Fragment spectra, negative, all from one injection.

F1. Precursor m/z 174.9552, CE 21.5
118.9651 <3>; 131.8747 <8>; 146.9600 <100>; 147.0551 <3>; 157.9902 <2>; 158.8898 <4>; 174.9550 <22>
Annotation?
Reads as inorganic or metal-containing ion. Confidence 0.80. tR 24.9 min.

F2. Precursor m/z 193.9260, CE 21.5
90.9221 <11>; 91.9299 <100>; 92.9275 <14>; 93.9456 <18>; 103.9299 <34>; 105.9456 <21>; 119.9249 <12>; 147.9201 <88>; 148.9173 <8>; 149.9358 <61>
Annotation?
Reads as inorganic or metal-containing ion. Confidence 0.80. tR 24.8 min.

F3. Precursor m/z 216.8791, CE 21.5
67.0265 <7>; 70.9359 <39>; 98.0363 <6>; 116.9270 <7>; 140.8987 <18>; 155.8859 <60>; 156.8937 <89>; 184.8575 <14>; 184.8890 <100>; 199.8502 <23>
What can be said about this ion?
Reads as inorganic or metal-containing ion. Confidence 0.80. tR 24.8 min.

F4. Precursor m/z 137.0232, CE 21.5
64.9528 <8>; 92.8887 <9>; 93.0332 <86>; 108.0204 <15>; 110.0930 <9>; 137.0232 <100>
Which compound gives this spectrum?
Neutral losses: CO2 to 93.0332. tR 24.8 min.

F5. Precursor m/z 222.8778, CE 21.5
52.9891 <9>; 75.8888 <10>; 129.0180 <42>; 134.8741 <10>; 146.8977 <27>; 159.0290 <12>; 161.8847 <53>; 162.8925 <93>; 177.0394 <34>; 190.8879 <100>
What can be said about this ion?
Reads as inorganic or metal-containing ion. Confidence 0.80. The spectrum may be mixed. tR 24.8 min.

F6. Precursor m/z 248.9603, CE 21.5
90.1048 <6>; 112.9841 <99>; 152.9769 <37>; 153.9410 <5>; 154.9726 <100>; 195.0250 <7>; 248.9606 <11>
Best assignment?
Reads as inorganic or metal-containing ion. Confidence 0.80. tR 24.8 min.

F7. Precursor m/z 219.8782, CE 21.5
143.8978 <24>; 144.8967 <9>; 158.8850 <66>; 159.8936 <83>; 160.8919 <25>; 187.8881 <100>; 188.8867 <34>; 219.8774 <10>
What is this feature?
Reads as inorganic or metal-containing ion. Confidence 0.80. tR 24.8 min.

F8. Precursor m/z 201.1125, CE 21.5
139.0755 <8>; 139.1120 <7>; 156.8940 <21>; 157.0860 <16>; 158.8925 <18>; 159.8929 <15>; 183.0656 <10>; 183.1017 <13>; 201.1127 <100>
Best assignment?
Neutral losses: H2O to 183.1017. Peaks explained: 183.1017 C10H15O3-, 157.0860 C8H13O3-. Ion C10H17O4-, likely [M-H]- of C10H18O4; structure open. The spectrum may be mixed. tR 24.8 min.

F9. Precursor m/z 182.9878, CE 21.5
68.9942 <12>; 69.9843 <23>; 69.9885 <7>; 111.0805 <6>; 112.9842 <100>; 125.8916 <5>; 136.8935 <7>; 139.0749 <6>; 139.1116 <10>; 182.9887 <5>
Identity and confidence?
Reads as inorganic or metal-containing ion. This scan alone may not settle the call. Confidence 0.78. The spectrum may be mixed. tR 24.7 min.

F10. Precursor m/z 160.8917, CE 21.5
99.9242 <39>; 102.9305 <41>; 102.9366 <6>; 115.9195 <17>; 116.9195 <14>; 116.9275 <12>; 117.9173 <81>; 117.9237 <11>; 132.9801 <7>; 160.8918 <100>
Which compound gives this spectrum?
Reads as inorganic or metal-containing ion. Confidence 0.80. The spectrum may be mixed. tR 24.8 min.

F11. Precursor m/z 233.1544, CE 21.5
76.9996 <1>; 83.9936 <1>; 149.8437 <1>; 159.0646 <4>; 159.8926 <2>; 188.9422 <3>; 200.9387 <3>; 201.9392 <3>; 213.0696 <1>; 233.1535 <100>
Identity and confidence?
Reads as inorganic or metal-containing ion. Confidence 0.80. tR 24.9 min.

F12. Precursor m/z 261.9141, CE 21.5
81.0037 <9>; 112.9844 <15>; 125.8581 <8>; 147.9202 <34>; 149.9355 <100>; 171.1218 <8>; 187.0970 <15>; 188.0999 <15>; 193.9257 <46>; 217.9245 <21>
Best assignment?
Reads as inorganic or metal-containing ion. Confidence 0.80. tR 24.8 min.

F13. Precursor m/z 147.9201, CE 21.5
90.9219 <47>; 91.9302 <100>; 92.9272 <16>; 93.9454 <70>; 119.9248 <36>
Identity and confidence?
Reads as inorganic or metal-containing ion. Confidence 0.80. tR 24.8 min.

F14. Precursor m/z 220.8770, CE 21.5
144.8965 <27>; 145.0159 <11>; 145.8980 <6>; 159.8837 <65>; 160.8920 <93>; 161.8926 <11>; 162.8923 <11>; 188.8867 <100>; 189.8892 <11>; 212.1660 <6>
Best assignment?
Reads as inorganic or metal-containing ion. Confidence 0.80. tR 24.8 min.

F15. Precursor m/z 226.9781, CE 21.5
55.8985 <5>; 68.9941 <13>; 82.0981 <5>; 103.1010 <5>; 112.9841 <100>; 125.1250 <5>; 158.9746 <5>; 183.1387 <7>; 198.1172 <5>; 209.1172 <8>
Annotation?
Reads as inorganic or metal-containing ion. This scan alone may not settle the call. Confidence 0.78. tR 24.8 min.

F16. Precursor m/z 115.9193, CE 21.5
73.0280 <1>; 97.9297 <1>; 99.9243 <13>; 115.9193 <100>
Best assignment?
Reads as inorganic or metal-containing ion. This scan alone may not settle the call. Confidence 0.78. tR 24.8 min.

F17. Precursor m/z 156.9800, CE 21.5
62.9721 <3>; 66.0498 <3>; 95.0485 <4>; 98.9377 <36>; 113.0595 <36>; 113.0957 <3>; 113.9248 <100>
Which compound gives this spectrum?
Reads as inorganic or metal-containing ion. Confidence 0.80. The spectrum may be mixed. tR 24.8 min.

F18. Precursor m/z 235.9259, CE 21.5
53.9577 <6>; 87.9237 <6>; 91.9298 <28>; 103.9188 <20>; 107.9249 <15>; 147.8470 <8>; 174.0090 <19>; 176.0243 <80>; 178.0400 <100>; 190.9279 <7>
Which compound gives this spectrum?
Reads as inorganic or metal-containing ion. This scan alone may not settle the call. Confidence 0.78. The spectrum may be mixed. tR 24.8 min.

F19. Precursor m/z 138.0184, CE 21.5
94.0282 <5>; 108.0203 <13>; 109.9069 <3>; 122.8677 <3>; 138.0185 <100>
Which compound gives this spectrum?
Reads as inorganic or metal-containing ion. This scan alone may not settle the call. Confidence 0.78. tR 24.8 min.

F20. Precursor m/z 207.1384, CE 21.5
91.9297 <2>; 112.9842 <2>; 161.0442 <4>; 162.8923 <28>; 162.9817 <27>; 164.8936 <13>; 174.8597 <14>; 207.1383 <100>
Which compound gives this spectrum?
Composition C13H19O2-; not identified further. Possibly formed in the source. The spectrum may be mixed. tR 24.8 min.

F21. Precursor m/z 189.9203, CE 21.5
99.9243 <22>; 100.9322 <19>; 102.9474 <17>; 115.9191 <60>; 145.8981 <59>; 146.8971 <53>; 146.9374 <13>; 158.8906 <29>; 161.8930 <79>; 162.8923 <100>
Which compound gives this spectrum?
Reads as inorganic or metal-containing ion. Confidence 0.80. tR 24.9 min.

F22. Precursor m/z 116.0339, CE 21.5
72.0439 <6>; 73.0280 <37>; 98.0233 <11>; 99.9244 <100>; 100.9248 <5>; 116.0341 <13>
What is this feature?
Neutral losses: HNCO to 73.0280. The spectrum may be mixed. tR 24.8 min.

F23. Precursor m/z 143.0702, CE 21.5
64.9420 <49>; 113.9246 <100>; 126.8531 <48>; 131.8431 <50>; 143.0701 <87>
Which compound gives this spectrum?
Reads as inorganic or metal-containing ion. This scan alone may not settle the call. Confidence 0.78. The spectrum may be mixed. tR 24.8 min.

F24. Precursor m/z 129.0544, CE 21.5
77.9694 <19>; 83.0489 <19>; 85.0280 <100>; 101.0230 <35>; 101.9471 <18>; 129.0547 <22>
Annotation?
Neutral losses: C2H4 to 101.0230. The spectrum may be mixed. tR 24.8 min.

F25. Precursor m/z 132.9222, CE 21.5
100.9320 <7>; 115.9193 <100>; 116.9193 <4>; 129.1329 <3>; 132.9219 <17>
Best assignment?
Reads as inorganic or metal-containing ion. This scan alone may not settle the call. Confidence 0.78. tR 24.8 min.

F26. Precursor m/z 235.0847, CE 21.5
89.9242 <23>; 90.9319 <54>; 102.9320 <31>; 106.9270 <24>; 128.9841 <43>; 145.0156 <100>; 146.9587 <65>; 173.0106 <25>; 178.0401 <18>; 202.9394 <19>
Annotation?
Reads as inorganic or metal-containing ion. This scan alone may not settle the call. Confidence 0.78. tR 24.7 min.

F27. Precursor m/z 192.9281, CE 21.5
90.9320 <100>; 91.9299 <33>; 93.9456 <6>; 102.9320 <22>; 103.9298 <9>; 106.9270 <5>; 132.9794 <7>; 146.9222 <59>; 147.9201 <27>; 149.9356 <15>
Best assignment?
Reads as inorganic or metal-containing ion. Confidence 0.80. tR 24.8 min.

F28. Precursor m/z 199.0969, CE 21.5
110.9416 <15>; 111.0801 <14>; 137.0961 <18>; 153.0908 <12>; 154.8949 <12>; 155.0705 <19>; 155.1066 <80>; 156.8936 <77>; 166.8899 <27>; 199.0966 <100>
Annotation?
Neutral losses: CO2 to 155.1066. The spectrum may be mixed. tR 24.8 min.

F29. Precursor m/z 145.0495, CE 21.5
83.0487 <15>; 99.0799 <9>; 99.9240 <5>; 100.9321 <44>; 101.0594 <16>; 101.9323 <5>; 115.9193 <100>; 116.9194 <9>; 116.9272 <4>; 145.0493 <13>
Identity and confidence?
Reads as inorganic or metal-containing ion. Confidence 0.80. The spectrum may be mixed. tR 24.8 min.

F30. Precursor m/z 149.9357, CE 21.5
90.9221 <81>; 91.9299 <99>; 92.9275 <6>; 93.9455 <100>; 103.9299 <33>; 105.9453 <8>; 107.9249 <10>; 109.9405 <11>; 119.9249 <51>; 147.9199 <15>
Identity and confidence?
Reads as inorganic or metal-containing ion. Confidence 0.80. tR 24.9 min.

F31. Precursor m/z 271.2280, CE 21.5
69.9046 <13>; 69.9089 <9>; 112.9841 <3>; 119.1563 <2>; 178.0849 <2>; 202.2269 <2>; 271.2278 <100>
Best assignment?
Ion formula probably C16H31O3-. tR 24.8 min.

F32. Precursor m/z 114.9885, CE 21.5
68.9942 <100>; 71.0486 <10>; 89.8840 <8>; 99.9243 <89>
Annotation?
Reads as inorganic or metal-containing ion. This scan alone may not settle the call. Confidence 0.78. The spectrum may be mixed. tR 24.7 min.

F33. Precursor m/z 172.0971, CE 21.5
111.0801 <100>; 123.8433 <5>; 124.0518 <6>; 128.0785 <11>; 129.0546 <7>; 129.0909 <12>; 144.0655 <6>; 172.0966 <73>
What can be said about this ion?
Neutral losses: HNCO to 129.0909. tR 24.8 min.

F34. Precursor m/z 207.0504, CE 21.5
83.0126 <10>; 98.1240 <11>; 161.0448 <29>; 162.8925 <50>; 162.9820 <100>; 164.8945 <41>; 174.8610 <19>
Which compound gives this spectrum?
Reads as inorganic or metal-containing ion. Confidence 0.80. The spectrum may be mixed. tR 24.8 min.

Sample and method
Sample origin: Solanum lycopersicum
Instrument: Thermo Q Exactive Plus Orbitrap
Treatment: control (no waterlogging)
Material: roots
Extract: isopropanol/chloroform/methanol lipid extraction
Strain: Moneymaker
Method: C30 reversed phase, negative mode
This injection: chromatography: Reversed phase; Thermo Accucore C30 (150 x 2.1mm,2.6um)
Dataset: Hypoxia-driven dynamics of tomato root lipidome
